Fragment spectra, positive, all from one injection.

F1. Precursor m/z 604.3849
ions = [(129.0909, 100.0, "C7H13O2+"), (85.0649, 69.3, "C5H9O+"), (97.0649, 46.3, "C6H9O+"), (111.0804, 30.1, "C7H11O+"), (147.1164, 25.7, "C11H15+"), (255.2108, 21.9, "C19H27+"), (133.1013, 13.4, "C10H13+"), (145.1012, 13.3, "C11H13+"), (109.1014, 12.1, "C8H13+"), (81.0699, 12.0, "C6H9+"), (405.2412, 10.2), (259.1328, 9.7, "C16H19O3+"), (93.0701, 9.6, "C7H9+"), (87.0803, 9.2, "C5H11O+"), (151.0392, 9.2, "C8H7O3+"), (159.1169, 9.0, "C12H15+"), (257.1164, 8.6, "C16H17O3+"), (169.0495, 8.6, "C8H9O4+"), (149.1328, 7.7, "C11H17+"), (131.0854, 7.1, "C10H11+"), (95.0856, 6.8, "C7H11+"), (123.1165, 6.8, "C9H15+")]
-> [M+NH4]+ of C34H50O8; best candidate, uncertain: Tetronomycin, C=C1OC(=O)C(C(=O)C(C)C2C(C)CCCC2C=C(CO)C2OC(C=CCC3CCC(C(C)OC)O3)CCC2C)=C1O. Retention 5.6 min.
Chance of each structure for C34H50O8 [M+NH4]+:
- Tetronomycin, C=C1OC(=O)C(C(=O)C(C)C2C(C)CCCC2C=C(CO)C2OC(C=CCC3CCC(C(C)OC)O3)CCC2C)=C1O 0.62
- none of these 0.38

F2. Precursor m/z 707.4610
ions = [(595.4700, 100.0), (134.9817, 91.7, "CH5NaO4P+"), (707.4621, 29.5, "C38H69NaO8P+ (precursor)"), (573.4870, 17.4), (95.0855, 15.9, "C7H11+"), (81.0701, 15.7, "C6H9+"), (93.0699, 13.5, "C7H9+"), (578.5214, 13.1), (109.1012, 10.3, "C8H13+"), (79.0544, 8.9, "C6H7+"), (107.0856, 7.8, "C8H11+"), (121.1011, 6.8, "C9H13+"), (135.1166, 6.5, "C10H15+"), (149.1329, 6.2, "C11H17+"), (91.0543, 5.9, "C7H7+"), (83.0856, 3.3), (133.1007, 3.1), (169.0265, 3.1), (451.2232, 2.7), (119.0857, 2.5), (147.1163, 2.4), (335.2573, 2.3)]
-> Likely formula C38H69O8P ([M+Na]+, ion C38H69NaO8P+). Retention 5.6 min.
Chance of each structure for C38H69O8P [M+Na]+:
- CCC=CCC=CCC=CCCCCCCCC(=O)OC(COC(=O)CCCCCCCCCCCCCCC)COP(=O)(O)OC 0.30
- CCC=CCC=CCC=CCCCCCCCC(=O)OCC(COP(=O)(O)OC)OC(=O)CCCCCCCCCCCCCCC (in silico) 0.04
- CCCCC=CCC=CCCCCCCCC(=O)OC(COC(=O)CCCCCCCC=CCCCCCCC)COP(=O)(O)OC 0.03
- none of these 0.63

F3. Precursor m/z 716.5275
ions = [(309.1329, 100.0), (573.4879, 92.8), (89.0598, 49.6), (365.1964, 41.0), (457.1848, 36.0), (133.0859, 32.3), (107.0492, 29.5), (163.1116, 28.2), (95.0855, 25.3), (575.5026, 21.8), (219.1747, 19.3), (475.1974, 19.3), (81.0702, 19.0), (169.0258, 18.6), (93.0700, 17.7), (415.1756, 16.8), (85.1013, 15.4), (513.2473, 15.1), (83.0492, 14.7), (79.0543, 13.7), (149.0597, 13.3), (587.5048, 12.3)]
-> Small ions: 133.0859 C6H13O3+, 107.0492 C7H7O+, 95.0855 C7H11+, 93.0700 C7H9+, 89.0598 C4H9O2+, 85.1013 C6H13+, 83.0492 C5H7O+, 81.0702 C6H9+, 79.0543 C6H7+. Possible markers: 133.0859 (polyethylene glycol unit), 89.0598 (polyethylene glycol unit). Retention 5.7 min.

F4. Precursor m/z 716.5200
ions = [(573.4874, 100.0, "C37H65O4+"), (309.1329, 50.6), (95.0855, 26.2, "C7H11+"), (365.1951, 25.5), (575.4999, 22.7), (81.0700, 21.2, "C6H9+"), (587.5046, 20.0, "C38H67O4+"), (93.0698, 17.0, "C7H9+"), (109.1011, 16.2, "C8H13+"), (89.0599, 15.7), (85.1014, 15.5, "C6H13+"), (107.0852, 15.0, "C8H11+"), (83.0492, 9.4, "C5H7O+"), (163.1123, 9.1, "C11H15O+"), (121.1008, 9.0, "C9H13+"), (107.0494, 7.4, "C7H7O+"), (457.1855, 6.8), (97.1011, 5.7, "C7H13+"), (135.1166, 5.5, "C10H15+"), (79.0543, 5.4, "C6H7+"), (123.1165, 5.4, "C9H15+"), (105.0697, 5.3, "C8H9+")]
-> Likely formula C39H71O8P ([M+NH4]+, ion C39H75NO8P+). A better scan would help confirm this. Retention 5.7 min.
Chance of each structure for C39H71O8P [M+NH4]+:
- CCC=CCC=CCC=CCCCCCCCC(=O)OC(COC(=O)CCCCCCCCCCCCCCC)COP(=O)(O)OCC 0.30
- CCC=CCC=CCC=CCCCCCCCCCC(=O)OC(COC(=O)CCCCCCCCCCCCC)COP(=O)(O)OCC 0.04
- CCC=CCC=CCC=CCCCCCCCC(=O)OCC(COP(=O)(O)OCC)OC(=O)CCCCCCCCCCCCCCC (in silico) 0.03
- none of these 0.63

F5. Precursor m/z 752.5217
ions = [(595.4730, 100.0, "C39H63O4+"), (79.0545, 17.6, "C6H7+"), (93.0701, 12.0, "C7H9+"), (121.1015, 10.1, "C9H13+"), (95.0856, 9.8, "C7H11+"), (107.0854, 8.4, "C8H11+"), (109.1015, 7.4, "C8H13+"), (81.0701, 6.8, "C6H9+"), (335.2586, 6.7, "C21H35O3+"), (261.2225, 6.4, "C18H29O+"), (353.3324, 6.3), (117.0700, 5.6, "C9H9+"), (149.1320, 5.6, "C11H17+"), (119.0852, 5.5, "C9H11+"), (112.9999, 5.4, "CH6O4P+"), (133.1006, 5.4, "C10H13+"), (112.0969, 4.7)]
-> Tentatively CCC=CCC=CCC=CCC=CCCCCC(=O)OC(COC(=O)CCCCCCCC=CCC=CCCCCCC)COP(=O)(O)OCC or a related isomer (C42H71O8P, [M+NH4]+). Retention 5.7 min.

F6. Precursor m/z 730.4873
ions = [(573.4876, 100.0, "C37H65O4+"), (601.5178, 40.1), (81.0700, 25.4, "C6H9+"), (169.0258, 23.5), (95.0855, 21.4, "C7H11+"), (109.1012, 14.1, "C8H13+"), (93.0698, 12.5, "C7H9+"), (323.1487, 10.1, "C17H23O6+"), (83.0857, 8.9, "C6H11+"), (79.0542, 5.1, "C6H7+"), (379.2139, 4.5), (107.0854, 4.5, "C8H11+"), (121.1013, 4.3, "C9H13+"), (135.1168, 4.0), (85.1011, 3.8), (97.1011, 3.6), (123.1172, 3.5), (163.1117, 3.0), (313.2750, 2.9), (618.4514, 2.8), (149.1329, 2.7), (335.2565, 2.7)]
-> Likely formula C42H64O9 ([M+NH4]+, ion C42H68NO9+). A better scan would help confirm this. Retention 5.7 min.
Chance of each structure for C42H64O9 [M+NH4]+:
- CCC(=O)OCC(CO)(COC(=O)CCc1cc(C(C)(C)C)c(O)c(C(C)(C)C)c1)COC(=O)CCc1cc(C(C)(C)C)c(O)c(C(C)(C)C)c1 (in silico) 0.09
- CC(C)(C)c1cc(CCC(=O)OCC(CO)(COCC2CO2)COC(=O)CCc2cc(C(C)(C)C)c(O)c(C(C)(C)C)c2)cc(C(C)(C)C)c1O (in silico) 0.07
- none of these 0.84

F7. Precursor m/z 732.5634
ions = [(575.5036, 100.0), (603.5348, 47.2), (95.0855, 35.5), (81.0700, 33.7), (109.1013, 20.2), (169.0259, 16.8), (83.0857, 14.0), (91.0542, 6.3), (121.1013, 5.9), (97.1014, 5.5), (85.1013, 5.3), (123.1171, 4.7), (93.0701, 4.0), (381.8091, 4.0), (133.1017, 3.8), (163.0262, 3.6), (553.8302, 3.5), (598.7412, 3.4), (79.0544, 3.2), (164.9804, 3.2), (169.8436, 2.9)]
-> Tentative formulas, best first: C40H78NO10+, score 0.81. If right, neutral C40H77NO10, [M+H]+. Under C40H78NO10+: assigned ions: 603.5348 C39H71O4+, 575.5036 C37H67O4+, 123.1171 C9H15+, 121.1013 C9H13+, 109.1013 C8H13+, 97.1014 C7H13+, 95.0855 C7H11+, 91.0542 C7H7+, 85.1013 C6H13+, 83.0857 C6H11+, 81.0700 C6H9+. Retention 5.7 min.

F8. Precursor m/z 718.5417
ions = [(575.5023, 100.0, "C37H67O4+"), (81.0700, 36.8, "C6H9+"), (95.0856, 28.0, "C7H11+"), (169.0262, 23.0, "C4H10O5P+"), (589.5156, 22.2), (109.1010, 17.6, "C8H13+"), (85.1014, 7.7, "C6H13+"), (83.0855, 6.4, "C6H11+"), (107.0856, 6.4, "C8H11+"), (313.2731, 6.0, "C19H37O3+"), (337.2751, 5.5, "C21H37O3+"), (440.6566, 5.0), (79.0544, 4.7, "C6H7+"), (93.0697, 4.5, "C7H9+")]
-> Tentatively 1-palmitoyl-2-linoleoyl-glycero-3-phosphoethanol, CCCCCC=CCC=CCCCCCCCC(=O)OC(COC(=O)CCCCCCCCCCCCCCC)COP(=O)(O)OCC or a related isomer (C39H73O8P, [M+NH4]+). Likely class: Glycerophospholipids. Retention 5.8 min.
Chance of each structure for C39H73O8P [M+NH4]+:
- 1-palmitoyl-2-linoleoyl-glycero-3-phosphoethanol, CCCCCC=CCC=CCCCCCCCC(=O)OC(COC(=O)CCCCCCCCCCCCCCC)COP(=O)(O)OCC 0.64
- CCCCCC=CCC=CCCCCCCCC(=O)OCC(COP(=O)(O)OCC)OC(=O)CCCCCCCCCCCCCCC 0.10
- CCCCCCCC=CCCCCCCCC(=O)OCC(COP(=O)(O)OCC)OC(=O)CCCCCCCC=CCCCCCCC 0.03
- none of these 0.23

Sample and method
Organism: Cucumis melo
MS platform: Q Exactive
Material: root
Treatment: uninoculated control
Study: bacterized plants
Keywords: Bacterized plants
Accession: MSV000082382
